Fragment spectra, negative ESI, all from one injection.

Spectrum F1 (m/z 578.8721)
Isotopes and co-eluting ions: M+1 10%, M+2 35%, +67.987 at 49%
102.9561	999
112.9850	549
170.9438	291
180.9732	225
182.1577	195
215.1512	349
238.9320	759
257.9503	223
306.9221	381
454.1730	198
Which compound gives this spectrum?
Likely inorganic or metal-containing ion. Observed at 20.2 min. Energy setting: 25.

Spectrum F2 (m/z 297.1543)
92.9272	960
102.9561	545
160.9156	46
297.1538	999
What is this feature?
Likely inorganic or metal-containing ion. The spectrum may be mixed. Observed at 20.2 min. Energy setting: 25.

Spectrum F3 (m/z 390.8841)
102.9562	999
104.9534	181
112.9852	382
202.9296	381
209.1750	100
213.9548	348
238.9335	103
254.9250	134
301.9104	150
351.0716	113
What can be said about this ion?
Likely inorganic or metal-containing ion. The spectrum may be mixed. Observed at 20.2 min. Energy setting: 25.

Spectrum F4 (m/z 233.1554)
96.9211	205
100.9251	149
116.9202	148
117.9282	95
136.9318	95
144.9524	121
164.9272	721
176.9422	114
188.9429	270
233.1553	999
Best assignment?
Likely inorganic or metal-containing ion. The spectrum may be mixed. Observed at 20.2 min. Energy setting: 25.

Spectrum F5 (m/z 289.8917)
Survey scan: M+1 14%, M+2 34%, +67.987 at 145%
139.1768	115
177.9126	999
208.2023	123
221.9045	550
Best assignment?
Likely inorganic or metal-containing ion. Observed at 20.1 min. Energy setting: 25.

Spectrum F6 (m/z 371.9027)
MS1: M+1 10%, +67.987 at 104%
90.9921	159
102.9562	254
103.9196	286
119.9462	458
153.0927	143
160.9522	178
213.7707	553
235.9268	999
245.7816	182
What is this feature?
Likely inorganic or metal-containing ion. Observed at 20.2 min. Energy setting: 25.

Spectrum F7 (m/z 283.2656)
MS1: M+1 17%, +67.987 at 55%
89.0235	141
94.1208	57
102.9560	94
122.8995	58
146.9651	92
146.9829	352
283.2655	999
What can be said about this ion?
Ion formula probably C18H35O2-. Observed at 20.1 min. Energy setting: 25.

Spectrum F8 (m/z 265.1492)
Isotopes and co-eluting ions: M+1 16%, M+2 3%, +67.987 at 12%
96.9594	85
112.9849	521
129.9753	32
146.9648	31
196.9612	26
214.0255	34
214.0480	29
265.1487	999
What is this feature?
Likely inorganic or metal-containing ion. Observed at 20.2 min. Energy setting: 25.

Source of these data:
Organism: Homo sapiens
Acquired on: ABI Sciex 6600 TripleTOF
Study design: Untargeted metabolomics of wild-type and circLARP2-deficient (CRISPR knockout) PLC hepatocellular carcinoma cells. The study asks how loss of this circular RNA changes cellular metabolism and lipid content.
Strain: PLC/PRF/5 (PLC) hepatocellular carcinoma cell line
Material: Cultured cells
Genotype: circLARP2 knockout
Run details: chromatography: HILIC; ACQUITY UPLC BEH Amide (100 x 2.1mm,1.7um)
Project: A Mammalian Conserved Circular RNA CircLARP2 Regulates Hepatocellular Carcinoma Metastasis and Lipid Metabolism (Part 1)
